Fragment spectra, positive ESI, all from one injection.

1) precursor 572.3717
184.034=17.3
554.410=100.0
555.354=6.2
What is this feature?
The ion is C30H55NO7P+. A better scan would help confirm this. Much of the strong signal is not assigned to this ion. Elutes at 7.8 min.

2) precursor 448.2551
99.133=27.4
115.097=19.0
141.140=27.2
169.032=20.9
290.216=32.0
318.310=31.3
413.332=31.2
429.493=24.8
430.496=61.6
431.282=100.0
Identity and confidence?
Low-mass fragments fit 115.097 C4H11N4+. Elutes at 9.0 min.

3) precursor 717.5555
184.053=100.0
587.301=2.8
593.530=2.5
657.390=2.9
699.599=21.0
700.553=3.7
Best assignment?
Ranked ion formulas (unconfirmed): C39H78N2O7P+ (65% of fragment height). Elutes at 15.6 min.

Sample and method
Mass spectrometer: LTQ Velos ETD
Study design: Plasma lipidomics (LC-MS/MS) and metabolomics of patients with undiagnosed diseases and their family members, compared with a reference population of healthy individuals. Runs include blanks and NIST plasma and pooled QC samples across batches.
Method: LC-MS/MS lipidomics, positive mode
Run type: pooled QC
Study: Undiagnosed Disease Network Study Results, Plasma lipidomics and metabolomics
